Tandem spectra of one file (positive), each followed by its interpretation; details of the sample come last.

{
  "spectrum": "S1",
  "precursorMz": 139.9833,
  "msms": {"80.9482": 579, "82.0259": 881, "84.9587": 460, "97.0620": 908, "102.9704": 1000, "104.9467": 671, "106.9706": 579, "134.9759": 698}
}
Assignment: Reads as inorganic or metal-containing ion. This scan alone may not settle the call. tR 65 s.

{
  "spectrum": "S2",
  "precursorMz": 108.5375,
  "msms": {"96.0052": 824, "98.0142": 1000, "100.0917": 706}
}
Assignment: Reads as inorganic or metal-containing ion. This scan alone may not settle the call. tR 73 s.

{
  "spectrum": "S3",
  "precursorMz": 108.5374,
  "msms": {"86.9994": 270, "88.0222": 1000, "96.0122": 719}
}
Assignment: Reads as inorganic or metal-containing ion. This scan alone may not settle the call. tR 76 s.

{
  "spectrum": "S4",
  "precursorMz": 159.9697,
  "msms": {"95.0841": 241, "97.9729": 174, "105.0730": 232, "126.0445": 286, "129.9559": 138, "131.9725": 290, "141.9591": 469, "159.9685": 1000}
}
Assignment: Best ion formula, uncertain: C4H2NO4S+. This scan alone may not settle the call. tR 78 s.

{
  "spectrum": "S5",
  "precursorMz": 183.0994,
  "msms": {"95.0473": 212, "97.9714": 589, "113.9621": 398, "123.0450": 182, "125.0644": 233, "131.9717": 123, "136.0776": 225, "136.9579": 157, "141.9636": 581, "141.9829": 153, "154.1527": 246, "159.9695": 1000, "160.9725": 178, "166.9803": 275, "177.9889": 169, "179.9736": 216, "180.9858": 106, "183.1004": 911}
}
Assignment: Reads as inorganic or metal-containing ion. This scan alone may not settle the call. tR 82 s.

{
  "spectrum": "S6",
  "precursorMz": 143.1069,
  "msms": {"97.1011": [332, "C7H13+ (CH2O2 lost)"], "107.0838": 326, "124.8311": 33, "124.9533": 245, "125.0968": [837, "C8H13O+ (H2O lost)"], "125.9866": 266, "126.0982": 315, "143.1065": [1000, "precursor"]}
}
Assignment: Ion C8H15O2+, likely [M+H]+ of C8H14O2; structure open. This scan alone may not settle the call. tR 83 s.
Ranked candidates for C8H14O2 [M+H]+: CCCC1CCCC(=O)O1, p=0.07; gamma-Octanolactone, CCCCC1CCC(=O)O1, p=0.03; 4-hydroxy-6-methylhept-3-en-2-one, CC(=O)C=C(O)CC(C)C, p=0.03; none of these, p=0.87

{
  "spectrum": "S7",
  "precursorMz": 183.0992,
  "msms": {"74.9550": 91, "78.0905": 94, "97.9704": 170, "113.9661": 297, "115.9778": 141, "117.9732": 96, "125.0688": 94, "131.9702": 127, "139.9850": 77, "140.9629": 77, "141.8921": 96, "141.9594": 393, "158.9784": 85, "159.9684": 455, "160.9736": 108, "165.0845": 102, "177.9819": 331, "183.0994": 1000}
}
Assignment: Reads as inorganic or metal-containing ion. tR 84 s.

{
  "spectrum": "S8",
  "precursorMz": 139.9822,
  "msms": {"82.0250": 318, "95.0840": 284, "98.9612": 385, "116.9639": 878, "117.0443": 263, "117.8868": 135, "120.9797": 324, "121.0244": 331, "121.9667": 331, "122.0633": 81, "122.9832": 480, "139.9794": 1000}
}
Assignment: Reads as inorganic or metal-containing ion. This scan alone may not settle the call. tR 85 s.

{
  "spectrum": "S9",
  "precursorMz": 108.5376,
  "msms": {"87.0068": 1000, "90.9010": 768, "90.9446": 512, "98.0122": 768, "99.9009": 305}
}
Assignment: Reads as inorganic or metal-containing ion. This scan alone may not settle the call. tR 85 s.

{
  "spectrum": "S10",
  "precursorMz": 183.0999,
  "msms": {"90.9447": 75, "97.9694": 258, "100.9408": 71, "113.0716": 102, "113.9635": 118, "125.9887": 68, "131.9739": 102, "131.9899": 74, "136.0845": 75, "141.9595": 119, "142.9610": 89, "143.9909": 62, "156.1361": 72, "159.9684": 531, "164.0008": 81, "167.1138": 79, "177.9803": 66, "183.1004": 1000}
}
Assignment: Reads as inorganic or metal-containing ion. This scan alone may not settle the call. tR 86 s.

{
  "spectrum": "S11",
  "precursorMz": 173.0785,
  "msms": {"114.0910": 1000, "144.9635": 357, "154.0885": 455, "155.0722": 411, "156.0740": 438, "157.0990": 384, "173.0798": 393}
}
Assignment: Composition C6H14NaO4+; not identified further. This ion alone may not settle the call. Some main peaks are unassigned, so the spectrum may be mixed. tR 94 s.

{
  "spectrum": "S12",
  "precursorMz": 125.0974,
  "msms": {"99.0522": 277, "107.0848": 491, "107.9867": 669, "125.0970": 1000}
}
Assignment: Best ion formula, uncertain: C8H13O+. This scan alone may not settle the call. tR 96 s.

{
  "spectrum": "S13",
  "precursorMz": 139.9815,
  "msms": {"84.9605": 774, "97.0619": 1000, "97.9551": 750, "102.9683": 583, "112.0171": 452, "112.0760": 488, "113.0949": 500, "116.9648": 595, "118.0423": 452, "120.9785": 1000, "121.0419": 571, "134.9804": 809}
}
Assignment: Reads as inorganic or metal-containing ion. This scan alone may not settle the call. tR 102 s.

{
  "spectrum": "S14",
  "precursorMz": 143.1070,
  "msms": {"83.0219": 50, "85.0650": [49, "C5H9O+ (C3H6O lost)"], "88.9573": 62, "97.0648": [74, "C6H9O+ (C2H6O lost)"], "97.1003": [123, "C7H13+ (CH2O2 lost)"], "98.0772": 89, "102.9703": 37, "107.0853": [79, "C8H11+ (2 H2O lost)"], "122.0699": 79, "125.0964": [677, "C8H13O+ (H2O lost)"], "125.1311": 80, "126.1137": 61, "127.0039": 87, "136.9695": 36, "143.1073": [1000, "precursor"]}
}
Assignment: Ion C8H15O2+, likely [M+H]+ of C8H14O2; structure open. tR 102 s.
Ranked candidates for C8H14O2 [M+H]+: CCCC1CCCC(=O)O1, p=0.29; 5-ethyl-3,5-dimethyloxolan-2-one, CCC1(C)CC(C)C(=O)O1, p=0.11; 4,5,6-trimethyloxan-2-one, CC1CC(=O)OC(C)C1C, p=0.04; gamma-Octanolactone, CCCCC1CCC(=O)O1, p=0.04; none of these, p=0.52

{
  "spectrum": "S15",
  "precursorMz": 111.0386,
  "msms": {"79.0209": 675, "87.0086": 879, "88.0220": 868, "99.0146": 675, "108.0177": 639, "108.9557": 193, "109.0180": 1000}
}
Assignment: No confident match or formula. tR 103 s.

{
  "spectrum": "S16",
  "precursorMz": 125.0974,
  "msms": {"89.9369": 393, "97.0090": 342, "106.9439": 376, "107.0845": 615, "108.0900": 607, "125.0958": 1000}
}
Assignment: Best ion formula, uncertain: C8H13O+. This ion alone may not settle the call. tR 103 s.

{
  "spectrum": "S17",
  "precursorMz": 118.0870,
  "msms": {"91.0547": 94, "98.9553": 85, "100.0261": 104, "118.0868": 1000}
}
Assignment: Composition C5H12NO2+; not identified further. This scan alone may not settle the call. tR 107 s.

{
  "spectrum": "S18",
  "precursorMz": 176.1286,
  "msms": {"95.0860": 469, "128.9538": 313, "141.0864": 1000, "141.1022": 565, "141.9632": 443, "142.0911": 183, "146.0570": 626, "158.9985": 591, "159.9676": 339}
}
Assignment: Best ion formula, uncertain: C8H18NO3+. Some main peaks are unassigned, so the spectrum may be mixed. tR 115 s.

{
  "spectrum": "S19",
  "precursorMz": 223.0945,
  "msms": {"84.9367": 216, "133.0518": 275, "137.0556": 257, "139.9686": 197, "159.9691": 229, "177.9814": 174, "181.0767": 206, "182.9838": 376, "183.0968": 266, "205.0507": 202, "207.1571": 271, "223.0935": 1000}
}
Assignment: Composition C10H16NaO4+; not identified further. This ion alone may not settle the call. Some main peaks are unassigned, so the spectrum may be mixed. tR 117 s.

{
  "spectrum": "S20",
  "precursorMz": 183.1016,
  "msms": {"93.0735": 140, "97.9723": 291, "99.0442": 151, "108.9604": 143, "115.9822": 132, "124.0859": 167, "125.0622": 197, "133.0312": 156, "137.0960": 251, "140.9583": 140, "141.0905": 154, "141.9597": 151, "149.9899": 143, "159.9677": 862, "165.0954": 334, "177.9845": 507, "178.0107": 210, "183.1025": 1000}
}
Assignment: Best ion formula, uncertain: C10H15O3+. Some main peaks are unassigned, so the spectrum may be mixed. tR 118 s.

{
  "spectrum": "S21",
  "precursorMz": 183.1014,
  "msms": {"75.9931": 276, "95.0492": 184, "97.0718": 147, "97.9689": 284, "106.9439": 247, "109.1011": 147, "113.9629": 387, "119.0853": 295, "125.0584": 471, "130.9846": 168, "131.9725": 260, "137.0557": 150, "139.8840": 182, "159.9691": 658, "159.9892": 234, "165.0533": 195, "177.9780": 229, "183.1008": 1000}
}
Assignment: Best ion formula, uncertain: C10H15O3+. Some main peaks are unassigned, so the spectrum may be mixed. tR 119 s.

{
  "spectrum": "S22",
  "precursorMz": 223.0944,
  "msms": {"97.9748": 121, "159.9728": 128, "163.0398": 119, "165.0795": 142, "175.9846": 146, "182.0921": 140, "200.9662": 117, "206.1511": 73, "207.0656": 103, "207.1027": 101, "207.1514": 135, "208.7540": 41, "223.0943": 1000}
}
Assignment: Composition C10H16NaO4+; not identified further. This ion alone may not settle the call. tR 121 s.

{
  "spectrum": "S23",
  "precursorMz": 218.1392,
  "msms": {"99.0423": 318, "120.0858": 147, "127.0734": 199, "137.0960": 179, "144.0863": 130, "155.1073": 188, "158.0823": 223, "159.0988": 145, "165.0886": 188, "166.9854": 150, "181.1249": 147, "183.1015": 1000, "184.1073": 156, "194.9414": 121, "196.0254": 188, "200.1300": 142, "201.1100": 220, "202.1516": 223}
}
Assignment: Composition C10H20NO4+; not identified further. tR 122 s.

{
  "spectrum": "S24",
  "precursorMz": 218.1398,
  "msms": {"93.0633": 97, "99.0443": [221, "C5H7O2+ (C5H13NO2 lost)"], "107.0869": [130, "C8H11+ (C2H9NO4 lost)"], "112.0508": 135, "112.0844": 172, "125.1054": 139, "126.0691": 102, "127.0733": 115, "137.1068": 185, "145.0808": 99, "155.1030": 135, "163.0728": 106, "165.0903": [192, "C10H13O2+ (2 H2O + NH3 lost)"], "183.1024": [1000, "C10H15O3+ (H2O + NH3 lost)"], "183.1317": 121, "184.1065": 133, "201.1136": [181, "C10H17O4+ (NH3 lost)"], "218.1379": [132, "precursor"]}
}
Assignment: Best ion formula, uncertain: C10H20NO4+. tR 122 s.

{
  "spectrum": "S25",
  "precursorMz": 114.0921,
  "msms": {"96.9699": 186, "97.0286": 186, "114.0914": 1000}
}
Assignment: Composition C6H12NO+; not identified further. This scan alone may not settle the call. tR 122 s.

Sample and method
Acquired on: maXis
Method: C18 positive ESI, maXis Q-TOF
Run type: blank
Title: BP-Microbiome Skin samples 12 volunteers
